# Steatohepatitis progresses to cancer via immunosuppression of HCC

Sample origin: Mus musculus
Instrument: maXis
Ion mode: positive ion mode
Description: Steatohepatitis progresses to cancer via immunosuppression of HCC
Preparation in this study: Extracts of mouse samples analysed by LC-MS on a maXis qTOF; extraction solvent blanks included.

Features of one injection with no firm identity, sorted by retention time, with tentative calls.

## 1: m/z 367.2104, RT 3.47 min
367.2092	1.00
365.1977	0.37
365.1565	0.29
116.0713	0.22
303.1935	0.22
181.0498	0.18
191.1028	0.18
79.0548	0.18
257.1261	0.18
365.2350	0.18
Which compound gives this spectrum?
Neutral losses: CH2O2 + H2O to 303.1935. Low-mass fragments fit 116.0713 C5H10NO2+, 79.0548 C6H7+.

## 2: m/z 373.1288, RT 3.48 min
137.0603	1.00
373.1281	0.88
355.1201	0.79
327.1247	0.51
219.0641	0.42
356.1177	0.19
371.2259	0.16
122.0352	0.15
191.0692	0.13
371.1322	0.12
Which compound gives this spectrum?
C20H21O7+; most likely C20H20O7 as [M+H]+. No structure assigned. A better scan would help confirm this. (p = 0.71).
Chance of each structure for C20H20O7 [M+H]+: COc1cc(C2OC(=O)C3C(c4ccc(O)c(OC)c4)OCC23)ccc1O, p=9%; COc1cc(O)cc(C2OC(=O)C3C(c4cc(O)cc(OC)c4)OCC23)c1, p=4%; not listed, p=87%
Peak formulas, by exact mass: 373.1281 C20H21O7+ (precursor); 355.1201 C20H19O6+ (loss of H2O); 327.1247 C19H19O5+ (loss of CH2O2); 137.0603 C8H9O2+

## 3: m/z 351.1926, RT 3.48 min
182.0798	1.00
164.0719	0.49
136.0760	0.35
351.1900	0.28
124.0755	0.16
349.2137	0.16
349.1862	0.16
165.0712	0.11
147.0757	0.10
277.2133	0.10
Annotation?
Ion formula probably C18H27N2O5+. A better scan would help confirm this.

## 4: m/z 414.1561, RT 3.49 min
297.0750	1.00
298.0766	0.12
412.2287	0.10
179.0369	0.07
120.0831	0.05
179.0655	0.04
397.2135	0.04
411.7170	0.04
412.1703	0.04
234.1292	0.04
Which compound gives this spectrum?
Ion formula probably C22H24NO7+. Another ion of the same compound would help confirm this. (p = 0.70).
Peak formulas, by exact mass: 297.0750 C17H13O5+ (loss of C5H11NO2)

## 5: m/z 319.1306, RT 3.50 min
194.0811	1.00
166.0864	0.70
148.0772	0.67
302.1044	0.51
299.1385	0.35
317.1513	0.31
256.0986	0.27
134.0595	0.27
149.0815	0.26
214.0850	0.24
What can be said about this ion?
The ion is C16H19N2O5+. A better scan would help confirm this. (p = 0.95).
Peak formulas, by exact mass: 302.1044 C16H16NO5+ (loss of NH3); 256.0986 C15H14NO3+ (loss of CH5NO2); 214.0850 C10H14O5+•; 194.0811 C10H12NO3+ (loss of C6H7NO2); 166.0864 C9H12NO2+ (loss of C7H7NO3); 134.0595 C8H8NO+ (loss of C8H11NO4)

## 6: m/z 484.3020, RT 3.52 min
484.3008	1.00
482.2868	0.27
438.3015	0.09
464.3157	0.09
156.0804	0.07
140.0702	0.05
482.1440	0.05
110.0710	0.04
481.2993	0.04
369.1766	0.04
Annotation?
Low-mass fragments fit 156.0804 C11H10N+, 110.0710 C5H8N3+. Commonly read as 110.0710 (histidine immonium), though other structures fit.

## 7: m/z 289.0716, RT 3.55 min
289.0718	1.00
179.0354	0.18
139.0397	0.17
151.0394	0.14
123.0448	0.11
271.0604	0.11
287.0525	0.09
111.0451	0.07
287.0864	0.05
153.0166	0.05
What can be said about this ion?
C15H13O6+; most likely C15H12O6 as [M+H]+. No structure assigned.

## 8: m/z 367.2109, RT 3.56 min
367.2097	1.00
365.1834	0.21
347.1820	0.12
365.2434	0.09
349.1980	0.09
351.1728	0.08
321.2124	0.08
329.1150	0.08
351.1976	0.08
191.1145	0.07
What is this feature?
Ion formula probably C20H31O6+. A better scan would help confirm this.

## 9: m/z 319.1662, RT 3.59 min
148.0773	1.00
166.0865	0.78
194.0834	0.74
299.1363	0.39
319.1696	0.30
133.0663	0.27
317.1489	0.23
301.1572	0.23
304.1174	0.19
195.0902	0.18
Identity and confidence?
Ion formula probably C17H23N2O4+. A better scan would help confirm this. Much of the strong signal is not assigned to this ion.

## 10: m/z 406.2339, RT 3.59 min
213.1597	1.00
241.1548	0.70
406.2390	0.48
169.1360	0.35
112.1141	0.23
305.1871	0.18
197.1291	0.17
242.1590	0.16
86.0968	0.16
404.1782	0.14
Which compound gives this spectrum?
C21H32N3O5+; most likely C21H31N3O5 as [M+H]+. No structure assigned. (p = 0.77).
Chance of each structure for C21H31N3O5 [M+H]+: CC(=O)NC(C(=O)NC(C(=O)NC(Cc1ccccc1)C(=O)O)C(C)C)C(C)C, p=9%; CCC(C)C(NC(=O)C(=O)CCCCN)C(=O)NC(Cc1ccccc1)C(=O)O (in silico), p=3%; CC(C)CC(NC(=O)C(=O)CCCCN)C(=O)NC(Cc1ccccc1)C(=O)O (in silico), p=3%; not listed, p=85%
Peak formulas, by exact mass: 406.2390 C21H32N3O5+ (precursor); 305.1871 C17H25N2O3+ (loss of C4H7NO2); 241.1548 C12H21N2O3+ (loss of C9H11NO2); 213.1597 C11H21N2O2+ (loss of C10H11NO3); 197.1291 C10H17N2O2+; 86.0968 C5H12N+

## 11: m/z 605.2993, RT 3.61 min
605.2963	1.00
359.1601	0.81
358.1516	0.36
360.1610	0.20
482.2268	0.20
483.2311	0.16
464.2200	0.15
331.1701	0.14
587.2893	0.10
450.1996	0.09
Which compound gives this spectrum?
Ion formula probably C33H41N4O7+. A better scan would help confirm this. (p = 0.87).
Peak formulas, by exact mass: 605.2963 C33H41N4O7+ (precursor); 587.2893 C33H39N4O6+ (loss of H2O); 483.2311 C30H31N2O4+ (loss of C3H10N2O3); 482.2268 C26H32N3O6+ (loss of C7H9NO); 464.2200 C26H30N3O5+ (loss of C7H11NO2); 359.1601 C19H23N2O5+; 358.1516 C19H22N2O5+•; 331.1701 C23H23O2+

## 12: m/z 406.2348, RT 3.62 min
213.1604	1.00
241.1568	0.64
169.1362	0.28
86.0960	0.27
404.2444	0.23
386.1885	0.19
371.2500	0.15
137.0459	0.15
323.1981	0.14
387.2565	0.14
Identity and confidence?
Low-mass fragments fit 86.0960 C5H12N+.

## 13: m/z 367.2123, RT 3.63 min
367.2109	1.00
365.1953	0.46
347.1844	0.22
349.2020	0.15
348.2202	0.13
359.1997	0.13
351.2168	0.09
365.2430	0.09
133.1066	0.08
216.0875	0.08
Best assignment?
Ion formula probably C20H31O6+.

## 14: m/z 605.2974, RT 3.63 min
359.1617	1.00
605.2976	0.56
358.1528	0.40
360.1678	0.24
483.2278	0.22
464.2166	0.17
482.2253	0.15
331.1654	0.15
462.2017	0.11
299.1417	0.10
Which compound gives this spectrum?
C33H41N4O7+; most likely C33H40N4O7 as [M+H]+. No structure assigned. Likely class: Tetrapyrroles and derivatives. (p = 0.73).
Peak formulas, by exact mass: 605.2976 C33H41N4O7+ (precursor); 464.2166 C26H30N3O5+ (loss of C7H11NO2); 462.2017 C26H28N3O5+ (loss of C7H13NO2); 359.1617 C19H23N2O5+; 358.1528 C19H22N2O5+•; 331.1654 C18H23N2O4+; 299.1417 C20H17N3+•

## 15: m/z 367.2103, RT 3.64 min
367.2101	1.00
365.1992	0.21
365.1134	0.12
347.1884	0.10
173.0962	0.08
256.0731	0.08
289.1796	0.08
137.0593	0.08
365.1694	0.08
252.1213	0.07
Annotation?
Ion formula probably C20H31O6+. A better scan would help confirm this.

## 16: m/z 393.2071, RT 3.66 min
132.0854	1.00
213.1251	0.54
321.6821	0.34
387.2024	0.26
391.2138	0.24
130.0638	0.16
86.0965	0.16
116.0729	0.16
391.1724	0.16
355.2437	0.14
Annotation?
Low-mass fragments fit 86.0965 C5H12N+. Commonly read as 86.0965 (leucine or isoleucine immonium), though other structures fit.

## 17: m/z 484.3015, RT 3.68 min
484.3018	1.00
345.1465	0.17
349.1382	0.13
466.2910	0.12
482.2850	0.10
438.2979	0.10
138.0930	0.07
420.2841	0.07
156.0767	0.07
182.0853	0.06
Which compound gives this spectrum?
Neutral losses: H2O to 466.2910, CH2O2 to 438.2979, CH2O2 + H2O to 420.2841. Low-mass fragments fit 156.0767 C6H10N3O2+.

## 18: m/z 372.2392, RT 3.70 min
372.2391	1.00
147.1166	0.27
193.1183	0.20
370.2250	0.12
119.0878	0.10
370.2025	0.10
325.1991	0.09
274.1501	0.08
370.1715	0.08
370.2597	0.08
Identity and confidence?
Low-mass fragments fit 147.1166 C11H15+.

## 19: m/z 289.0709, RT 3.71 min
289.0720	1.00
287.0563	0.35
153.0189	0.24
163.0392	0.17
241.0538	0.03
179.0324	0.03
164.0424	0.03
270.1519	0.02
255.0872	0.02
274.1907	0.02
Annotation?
C15H13O6+; most likely C15H12O6 as [M+H]+. No structure assigned. (p = 0.77).
Chance of each structure for C15H12O6 [M+H]+: Okanin, O=C(C=Cc1ccc(O)c(O)c1)c1ccc(O)c(O)c1O, p=34%; Eriodictyol, O=C1CC(c2ccc(O)c(O)c2)Oc2cc(O)cc(O)c21, p=9%; 2',3,4,4',6'-pentahydroxychalcone, O=C(C=Cc1ccc(O)c(O)c1)c1c(O)cc(O)cc1O, p=4%; Isookanin, O=C1CC(c2ccc(O)c(O)c2)Oc2c1ccc(O)c2O, p=4%; not listed, p=49%
Peak formulas, by exact mass: 289.0720 C15H13O6+ (precursor); 163.0392 C9H7O3+ (loss of C6H6O3); 153.0189 C7H5O4+ (loss of C8H8O2)

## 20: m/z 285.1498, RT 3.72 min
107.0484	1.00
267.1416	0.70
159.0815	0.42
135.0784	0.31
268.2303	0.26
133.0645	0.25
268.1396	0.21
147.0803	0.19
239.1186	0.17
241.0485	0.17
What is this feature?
Ion formula probably C18H21O3+.

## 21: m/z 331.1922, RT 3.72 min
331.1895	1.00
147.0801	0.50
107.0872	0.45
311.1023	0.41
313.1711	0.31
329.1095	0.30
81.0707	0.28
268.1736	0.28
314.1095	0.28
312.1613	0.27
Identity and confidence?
Ion formula probably C20H27O4+. A better scan would help confirm this. Much of the strong signal is not assigned to this ion.

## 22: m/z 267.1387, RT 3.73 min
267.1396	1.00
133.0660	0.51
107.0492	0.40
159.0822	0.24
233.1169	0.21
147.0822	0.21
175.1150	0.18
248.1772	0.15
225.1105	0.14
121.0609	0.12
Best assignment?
Ion formula probably C18H19O2+.

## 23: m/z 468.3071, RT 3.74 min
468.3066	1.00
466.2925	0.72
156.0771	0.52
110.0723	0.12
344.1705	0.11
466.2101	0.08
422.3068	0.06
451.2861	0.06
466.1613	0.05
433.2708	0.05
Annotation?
Ion formula probably C24H42N3O6+.

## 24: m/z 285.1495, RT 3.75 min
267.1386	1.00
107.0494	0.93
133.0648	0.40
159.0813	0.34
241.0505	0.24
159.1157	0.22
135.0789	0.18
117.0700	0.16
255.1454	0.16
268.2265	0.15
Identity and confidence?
Neutral losses: H2O to 267.1386. Low-mass fragments fit 117.0700 C9H9+.

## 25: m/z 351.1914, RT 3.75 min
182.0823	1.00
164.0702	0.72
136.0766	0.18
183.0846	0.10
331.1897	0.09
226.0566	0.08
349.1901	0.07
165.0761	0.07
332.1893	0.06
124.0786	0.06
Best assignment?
C18H27N2O5+; most likely C18H26N2O5 as [M+H]+. No structure assigned. A better scan would help confirm this. (p = 0.78).
Peak formulas, by exact mass: 182.0823 C9H12NO3+ (loss of C9H15NO2); 164.0702 C9H10NO2+ (loss of C9H17NO3); 136.0766 C8H10NO+

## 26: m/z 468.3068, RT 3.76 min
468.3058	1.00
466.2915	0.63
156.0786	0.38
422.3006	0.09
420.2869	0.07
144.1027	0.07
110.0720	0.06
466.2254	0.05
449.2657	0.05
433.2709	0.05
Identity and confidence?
Ion formula probably C24H42N3O6+.

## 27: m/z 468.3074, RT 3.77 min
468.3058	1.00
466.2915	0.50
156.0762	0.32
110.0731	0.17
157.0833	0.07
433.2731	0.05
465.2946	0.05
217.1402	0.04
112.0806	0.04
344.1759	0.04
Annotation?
Ion formula probably C24H42N3O6+.

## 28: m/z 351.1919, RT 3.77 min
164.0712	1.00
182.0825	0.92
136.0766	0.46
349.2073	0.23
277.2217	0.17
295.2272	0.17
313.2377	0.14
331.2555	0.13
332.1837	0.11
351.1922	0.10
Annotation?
C18H27N2O5+; most likely C18H26N2O5 as [M+H]+. No structure assigned. (p = 0.84).
Chance of each structure for C18H26N2O5 [M+H]+: CN(C)c1ccc(C(=O)OCC(=O)NC2CCCCC(O)C2)cc1O (in silico), p=11%; not listed, p=89%
Peak formulas, by exact mass: 351.1922 C18H27N2O5+ (precursor); 182.0825 C9H12NO3+ (loss of C9H15NO2); 164.0712 C9H10NO2+ (loss of C9H17NO3); 136.0766 C8H10NO+

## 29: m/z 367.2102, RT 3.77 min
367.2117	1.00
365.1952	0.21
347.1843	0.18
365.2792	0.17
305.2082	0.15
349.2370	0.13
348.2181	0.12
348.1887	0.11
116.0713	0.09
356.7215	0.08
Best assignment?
Ion formula probably C20H31O6+. A better scan would help confirm this.

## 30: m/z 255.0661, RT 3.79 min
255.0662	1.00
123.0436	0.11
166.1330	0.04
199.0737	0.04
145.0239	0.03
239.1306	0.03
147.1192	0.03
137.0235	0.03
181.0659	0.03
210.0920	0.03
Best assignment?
Ion formula probably C15H11O4+.

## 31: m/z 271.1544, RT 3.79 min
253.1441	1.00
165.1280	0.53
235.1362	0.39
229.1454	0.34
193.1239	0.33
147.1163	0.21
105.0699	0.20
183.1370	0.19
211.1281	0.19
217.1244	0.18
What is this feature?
C14H23O5+; most likely C14H22O5 as [M+H]+. No structure assigned. (p = 0.79).
Chance of each structure for C14H22O5 [M+H]+: CC(=O)OC1OC2(C)CCC3C(C)CCCC13OO2, p=9%; CC1CCC2CC(O)OC3OC4(C)CCC1C23OO4, p=3%; not listed, p=88%
Peak formulas, by exact mass: 253.1441 C14H21O4+ (loss of H2O); 193.1239 C12H17O2+ (loss of C2H6O3); 165.1280 C11H17O+ (loss of C3H6O4); 147.1163 C11H15+ (loss of C3H8O5); 105.0699 C8H9+ (loss of C6H14O5)

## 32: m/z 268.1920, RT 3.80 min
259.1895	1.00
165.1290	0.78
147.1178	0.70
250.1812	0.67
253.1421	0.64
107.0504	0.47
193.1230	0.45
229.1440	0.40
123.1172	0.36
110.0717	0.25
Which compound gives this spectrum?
Ion formula probably C15H26NO3+. A better scan would help confirm this.

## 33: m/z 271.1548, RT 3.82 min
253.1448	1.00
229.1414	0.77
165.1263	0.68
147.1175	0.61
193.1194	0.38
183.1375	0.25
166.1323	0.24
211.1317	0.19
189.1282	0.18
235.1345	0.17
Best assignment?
Ion formula probably C14H23O5+. A better scan would help confirm this.

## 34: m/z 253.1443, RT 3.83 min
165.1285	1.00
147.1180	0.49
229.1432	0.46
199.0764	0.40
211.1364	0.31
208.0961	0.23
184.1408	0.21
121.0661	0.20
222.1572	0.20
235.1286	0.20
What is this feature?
Ion formula probably C14H21O4+. Another ion of the same compound would help confirm this. Much of the strong signal is not assigned to this ion.
